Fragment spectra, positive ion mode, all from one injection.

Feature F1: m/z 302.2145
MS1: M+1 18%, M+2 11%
(165.1638 1.000)(C12H21+ (loss of C4H11NO2S))  (180.1018 0.735)  (285.1887 0.659)(C16H29O2S+ (loss of NH3))
(189.1634 0.626)(C14H21+ (loss of C2H11NO2S))  (81.0700 0.604)(C6H9+)  (207.1746 0.547)(C14H23O+ (loss of C2H9NOS))
(95.0854 0.515)(C7H11+)  (109.1012 0.479)(C8H13+ (loss of C8H19NO2S))  (68.0161 0.420)
(184.0443 0.354)  (206.0578 0.292)  (83.0858 0.275)(C6H11+)
(69.0704 0.264)(C5H9+)  (67.0547 0.252)(C5H7+)  (302.2145 0.186)(precursor)
(133.1009 0.168)  (149.0231 0.153)  (225.1858 0.140)(C14H25O2+ (loss of C2H7NS))
(124.0756 0.138)(C7H10NO+ (loss of C9H22OS))  (97.1013 0.137)(C7H13+)  (88.0757 0.136)(C4H10NO+)
(55.0549 0.129)(C4H7+)
Annotation: The ion is C16H32NO2S+. This scan alone may not settle the call. (p = 0.95). tR 12.1 min. Collision energy 30.

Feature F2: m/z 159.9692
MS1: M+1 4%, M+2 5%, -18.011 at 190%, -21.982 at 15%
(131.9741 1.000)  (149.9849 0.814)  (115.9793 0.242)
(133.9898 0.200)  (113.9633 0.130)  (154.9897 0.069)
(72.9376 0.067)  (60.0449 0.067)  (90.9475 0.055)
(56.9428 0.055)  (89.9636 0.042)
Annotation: Reads as inorganic or metal-containing ion. (p = 0.80). tR 12.2 min. Collision energy 30.

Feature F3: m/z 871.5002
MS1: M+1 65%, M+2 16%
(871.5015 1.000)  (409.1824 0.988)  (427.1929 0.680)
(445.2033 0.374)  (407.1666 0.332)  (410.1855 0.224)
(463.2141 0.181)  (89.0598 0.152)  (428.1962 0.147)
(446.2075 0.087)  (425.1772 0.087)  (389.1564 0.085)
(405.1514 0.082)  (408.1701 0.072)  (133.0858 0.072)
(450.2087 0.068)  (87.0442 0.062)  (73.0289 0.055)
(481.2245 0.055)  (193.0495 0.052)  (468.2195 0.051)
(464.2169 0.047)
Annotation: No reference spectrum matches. No confident formula. By mass alone: 89.0598 C4H9O2+, 87.0442 C4H7O2+, 73.0289 C3H5O2+. tR 12.2 min. Collision energy 30.

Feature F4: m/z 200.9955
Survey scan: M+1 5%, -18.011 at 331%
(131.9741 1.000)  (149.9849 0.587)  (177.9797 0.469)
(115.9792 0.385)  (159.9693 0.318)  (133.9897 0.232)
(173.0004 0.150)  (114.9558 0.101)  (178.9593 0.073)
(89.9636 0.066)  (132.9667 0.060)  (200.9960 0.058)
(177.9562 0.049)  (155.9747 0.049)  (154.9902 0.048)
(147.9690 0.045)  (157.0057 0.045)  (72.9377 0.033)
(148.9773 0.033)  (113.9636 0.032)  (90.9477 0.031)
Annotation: Reads as inorganic or metal-containing ion. (p = 0.80). tR 12.2 min. Collision energy 30.

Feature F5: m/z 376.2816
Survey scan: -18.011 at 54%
(358.2728 1.000)(C23H36NO2+ (loss of H2O))  (376.2846 0.334)(precursor)  (356.2664 0.134)
(256.2131 0.066)  (340.2620 0.057)  (322.2528 0.049)(C23H32N+ (loss of 3 H2O))
(247.1601 0.047)  (95.0856 0.045)(C7H11+)  (200.1514 0.044)
(81.0702 0.040)(C6H9+)  (160.1204 0.040)  (214.1674 0.036)
(132.0890 0.036)  (146.1046 0.035)  (215.1709 0.035)
(255.2062 0.035)  (107.0855 0.034)  (248.1637 0.033)
(320.2470 0.032)  (186.1360 0.032)  (148.1203 0.031)
Annotation: Ion formula probably C23H38NO3+. (p = 0.76). tR 12.3 min. Collision energy 30.

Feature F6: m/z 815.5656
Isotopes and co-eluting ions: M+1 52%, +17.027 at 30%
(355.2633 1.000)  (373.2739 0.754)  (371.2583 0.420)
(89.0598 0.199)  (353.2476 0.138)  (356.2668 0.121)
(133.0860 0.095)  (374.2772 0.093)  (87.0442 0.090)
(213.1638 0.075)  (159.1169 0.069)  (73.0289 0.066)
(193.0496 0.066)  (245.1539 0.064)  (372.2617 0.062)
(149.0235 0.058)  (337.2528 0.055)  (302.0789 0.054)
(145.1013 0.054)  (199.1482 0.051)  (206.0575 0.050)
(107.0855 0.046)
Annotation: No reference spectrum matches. No confident formula. By mass alone: 159.1169 C12H15+, 145.1013 C11H13+, 89.0598 C4H9O2+, 87.0442 C4H7O2+, 73.0289 C3H5O2+. tR 12.2 min. Collision energy 30.

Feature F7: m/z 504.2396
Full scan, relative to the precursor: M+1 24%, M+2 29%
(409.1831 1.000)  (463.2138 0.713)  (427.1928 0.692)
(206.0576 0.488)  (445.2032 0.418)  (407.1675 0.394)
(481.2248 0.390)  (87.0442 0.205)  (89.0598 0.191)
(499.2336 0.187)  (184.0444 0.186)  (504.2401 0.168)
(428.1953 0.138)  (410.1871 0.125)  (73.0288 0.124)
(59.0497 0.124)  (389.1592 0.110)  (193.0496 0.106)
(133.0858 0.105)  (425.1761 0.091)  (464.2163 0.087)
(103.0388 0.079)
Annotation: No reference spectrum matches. Ranked ion formulas (unconfirmed): C18H38N3O13+ 0.38. By mass alone: 103.0388 C4H7O3+, 89.0598 C4H9O2+, 87.0442 C4H7O2+, 73.0288 C3H5O2+, 59.0497 C3H7O+. tR 12.3 min. Collision energy 30.

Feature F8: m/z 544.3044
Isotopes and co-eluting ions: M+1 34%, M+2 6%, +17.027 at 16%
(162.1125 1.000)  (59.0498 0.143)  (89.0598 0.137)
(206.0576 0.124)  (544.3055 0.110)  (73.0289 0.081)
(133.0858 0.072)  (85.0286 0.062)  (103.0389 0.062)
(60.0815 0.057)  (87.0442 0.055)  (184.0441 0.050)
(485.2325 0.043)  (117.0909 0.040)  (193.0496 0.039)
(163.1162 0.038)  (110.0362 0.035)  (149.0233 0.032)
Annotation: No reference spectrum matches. Ranked ion formulas (unconfirmed): C34H42NO5+ 0.31. By mass alone: 162.1125 C7H16NO3+, 103.0389 C4H7O3+, 89.0598 C4H9O2+, 87.0442 C4H7O2+, 85.0286 C4H5O2+, 73.0289 C3H5O2+, 59.0498 C3H7O+. tR 12.1 min. Collision energy 30.

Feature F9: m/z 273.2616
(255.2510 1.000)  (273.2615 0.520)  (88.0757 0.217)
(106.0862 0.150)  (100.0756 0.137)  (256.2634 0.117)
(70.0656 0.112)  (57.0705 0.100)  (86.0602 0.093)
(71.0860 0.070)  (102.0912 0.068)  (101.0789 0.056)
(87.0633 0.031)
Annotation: The ion is C16H34NO2+. What was isolated is the M+1 isotope of that ion. tR 12.1 min. Collision energy 30.

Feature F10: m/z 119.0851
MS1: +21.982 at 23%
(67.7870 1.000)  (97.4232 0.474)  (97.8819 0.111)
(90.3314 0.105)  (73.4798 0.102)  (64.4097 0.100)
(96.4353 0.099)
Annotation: Ion formula probably C9H11+. Possibly formed in the source. Some main peaks are unassigned, so the spectrum may be mixed. tR 12.3 min. Collision energy 30.

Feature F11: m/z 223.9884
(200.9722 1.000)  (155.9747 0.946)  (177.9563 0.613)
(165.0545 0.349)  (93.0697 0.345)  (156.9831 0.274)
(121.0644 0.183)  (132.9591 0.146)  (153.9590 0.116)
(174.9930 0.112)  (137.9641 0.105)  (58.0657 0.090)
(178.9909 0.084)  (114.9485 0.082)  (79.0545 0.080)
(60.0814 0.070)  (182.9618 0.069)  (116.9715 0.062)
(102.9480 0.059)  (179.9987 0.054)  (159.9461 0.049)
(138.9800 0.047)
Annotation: Reads as inorganic or metal-containing ion. (p = 0.80). tR 12.2 min. Collision energy 30.

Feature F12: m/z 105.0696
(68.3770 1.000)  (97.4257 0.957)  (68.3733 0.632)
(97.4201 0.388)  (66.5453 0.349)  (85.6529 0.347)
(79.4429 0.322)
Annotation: Ion formula probably C8H9+. Possibly formed in the source. Some main peaks are unassigned, so the spectrum may be mixed. tR 12.2 min. Collision energy 30.

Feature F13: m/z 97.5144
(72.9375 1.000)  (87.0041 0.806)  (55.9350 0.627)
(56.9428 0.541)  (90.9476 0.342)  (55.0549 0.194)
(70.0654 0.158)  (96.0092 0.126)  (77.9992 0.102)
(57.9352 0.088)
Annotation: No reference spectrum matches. No confident formula. The spectrum may be mixed. tR 12.1 min. Collision energy 30.

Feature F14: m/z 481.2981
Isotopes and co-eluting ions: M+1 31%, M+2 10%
(401.3414 1.000)(C27H45O2+ (loss of SO3))  (383.3307 0.606)(C27H43O+ (loss of H2O4S))  (59.0497 0.395)(C3H7O+)
(115.0752 0.391)(C6H11O2+)  (89.0596 0.242)  (109.1013 0.236)(C8H13+)
(81.0701 0.233)(C6H9+)  (206.0576 0.230)(C11H10O4+•)  (215.1795 0.200)(C16H23+)
(95.0853 0.174)(C7H11+)  (121.1012 0.148)(C9H13+)  (143.1064 0.142)(C8H15O2+)
(402.3482 0.141)  (107.0854 0.131)(C8H11+)  (283.2420 0.127)(C21H31+ (loss of C6H14O5S))
(203.1792 0.125)(C15H23+)  (87.0443 0.109)(C4H7O2+)  (135.1169 0.107)(C10H15+)
(255.2110 0.107)(C19H27+)  (110.0361 0.105)(C6H6O2+•)  (149.1326 0.099)(C11H17+)
(97.0647 0.099)(C6H9O+)
Annotation: Ion formula probably C27H45O5S+. This spectrum alone may not be enough to confirm it. (p = 0.70). tR 12.2 min. Collision energy 30.

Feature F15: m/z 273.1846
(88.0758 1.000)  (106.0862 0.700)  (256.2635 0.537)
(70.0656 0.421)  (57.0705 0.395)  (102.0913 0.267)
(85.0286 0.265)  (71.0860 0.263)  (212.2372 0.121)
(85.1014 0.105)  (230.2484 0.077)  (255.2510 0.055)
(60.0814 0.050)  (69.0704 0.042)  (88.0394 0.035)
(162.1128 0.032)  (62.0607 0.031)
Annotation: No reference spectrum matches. No confident formula. By mass alone: 85.1014 C6H13+, 85.0286 C4H5O2+, 71.0860 C5H11+, 70.0656 C4H8N+, 60.0814 C3H10N+, 57.0705 C4H9+. tR 12.1 min. Collision energy 30.

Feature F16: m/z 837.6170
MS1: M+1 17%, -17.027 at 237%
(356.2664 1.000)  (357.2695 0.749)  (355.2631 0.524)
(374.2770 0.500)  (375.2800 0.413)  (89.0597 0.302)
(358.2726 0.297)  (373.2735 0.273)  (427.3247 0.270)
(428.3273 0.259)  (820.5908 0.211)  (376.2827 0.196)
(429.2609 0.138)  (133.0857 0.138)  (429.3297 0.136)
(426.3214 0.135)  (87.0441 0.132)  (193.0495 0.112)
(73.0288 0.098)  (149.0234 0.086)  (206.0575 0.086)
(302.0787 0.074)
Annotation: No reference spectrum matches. No confident formula. Neutral losses: NH3 to 820.5908. By mass alone: 89.0597 C4H9O2+, 87.0441 C4H7O2+, 73.0288 C3H5O2+. tR 12.2 min. Collision energy 30.

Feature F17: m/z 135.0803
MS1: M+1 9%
(107.0855 1.000)(C8H11+ (loss of CO))  (105.0703 0.095)(C8H9+ (loss of CH2O))  (100.0883 0.093)
(94.0245 0.086)
Annotation: C9H11O+; most likely C9H10O as [M+H]+. No structure assigned. (p = 0.71). tR 12.1 min. Collision energy 30.
Candidates for C9H10O [M+H]+, with the chance of each: 26% 2,4-Dimethylbenzaldehyde, Cc1ccc(C=O)c(C)c1 | 5% spiro[cyclopropane-1,5'-tricyclo[2.2.1.02,6]heptane]-3'-one, O=C1C2C3CC1C1(CC1)C32 | 69% something else

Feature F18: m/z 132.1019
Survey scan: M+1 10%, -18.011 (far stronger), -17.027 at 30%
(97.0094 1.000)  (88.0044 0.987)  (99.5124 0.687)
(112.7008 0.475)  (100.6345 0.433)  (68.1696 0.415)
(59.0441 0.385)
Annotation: The ion is C6H14NO2+. Some main peaks are unassigned, so the spectrum may be mixed. tR 12.1 min. Collision energy 30.

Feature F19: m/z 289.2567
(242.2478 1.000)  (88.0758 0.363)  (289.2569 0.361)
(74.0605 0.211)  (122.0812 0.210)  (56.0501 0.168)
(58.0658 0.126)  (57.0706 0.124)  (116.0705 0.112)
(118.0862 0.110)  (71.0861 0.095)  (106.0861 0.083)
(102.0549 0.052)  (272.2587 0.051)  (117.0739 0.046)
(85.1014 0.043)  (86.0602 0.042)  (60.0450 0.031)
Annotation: [M+H]+ of C16H33NO3; a weak lead is CCCCCCCCCCCCCNC(CO)C(=O)O or something close to it. What was isolated is the M+1 isotope of that ion. (p = 0.64). tR 12.1 min. Collision energy 30.

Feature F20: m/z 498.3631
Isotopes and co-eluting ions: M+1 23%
(59.0498 1.000)(C3H7O+)  (115.0753 0.379)(C6H11O2+)  (117.0910 0.352)(C6H13O2+)
(175.1329 0.174)(C9H19O3+)  (498.3642 0.158)(precursor)  (57.0341 0.091)(C3H5O+)
(233.1748 0.084)(C12H25O4+)  (97.0648 0.060)(C6H9O+)  (101.0598 0.055)(C5H9O2+)
(89.0598 0.047)(C4H9O2+)  (231.1596 0.046)(C12H23O4+)  (173.1173 0.036)
Annotation: C24H52NO9+; most likely C24H48O9 as [M+NH4]+. No structure assigned. Likely class: Organooxygen compounds. (p = 0.86). tR 12.1 min. Collision energy 30.

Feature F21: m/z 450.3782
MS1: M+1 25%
(450.3789 1.000)(precursor)  (300.2897 0.342)(C18H38NO2+ (loss of C6H14O4))  (388.3419 0.106)(C22H46NO4+ (loss of C2H6O2))
(89.0597 0.096)  (70.0657 0.074)(C4H8N+)  (101.0595 0.055)(C5H9O2+)
(59.0498 0.054)(C3H7O+)  (50.0423 0.049)  (132.1021 0.048)(C6H14NO2+)
(256.2637 0.044)(C16H34NO+ (loss of C8H18O5))  (146.1178 0.043)(C7H16NO2+)  (110.0366 0.037)(C6H6O2+•)
(206.0575 0.036)  (301.2932 0.028)  (344.3162 0.027)(C20H42NO3+ (loss of C4H10O3))
(133.0862 0.026)  (73.0289 0.024)(C3H5O2+)  (184.0446 0.021)
(87.0441 0.019)(C4H7O2+)  (371.2200 0.019)  (114.0912 0.018)(C6H12NO+)
(193.0494 0.017)
Annotation: [M+H]+ of C24H51NO6; a weak lead is CCCCCCCCCCCCN(CCOCCOCCO)CCOCCOCCO or something close to it. This scan alone may not settle the call. (p = 0.51). tR 12.1 min. Collision energy 30.
Candidates for C24H51NO6 [M+H]+, with the chance of each: 36% CCCCCCCCCCCCN(CCOCCOCCO)CCOCCOCCO | 4% CCCCCCCCCCCCN(CCOCCO)CCOCCOCCOCCO (in silico) | 60% something else

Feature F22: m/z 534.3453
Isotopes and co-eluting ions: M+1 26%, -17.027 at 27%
(89.0597 1.000)  (206.0573 0.864)(C11H10O4+•)  (401.3416 0.795)
(383.3302 0.764)  (133.0858 0.638)  (73.0288 0.571)(C3H5O2+)
(59.0497 0.461)(C3H7O+)  (87.0442 0.427)(C4H7O2+)  (193.0498 0.413)(C10H9O4+)
(110.0361 0.408)(C6H6O2+•)  (184.0443 0.350)(C4H10NO7+)  (149.0229 0.252)(C8H5O3+)
(302.0778 0.242)  (103.0390 0.199)(C4H7O3+)  (481.2978 0.185)(C27H45O5S+ (loss of 2 H2O + NH3))
(88.0234 0.174)  (162.0312 0.173)(C9H6O3+•)  (80.0548 0.150)
(365.3198 0.148)  (177.1121 0.147)  (384.3340 0.142)
(109.1014 0.138)(C8H13+)
Annotation: Ion formula probably C27H52NO7S+. This scan alone may not settle the call. (p = 0.90). tR 12.2 min. Collision energy 30.

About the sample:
Acquired on: Thermo Scientific Q Exactive Plus
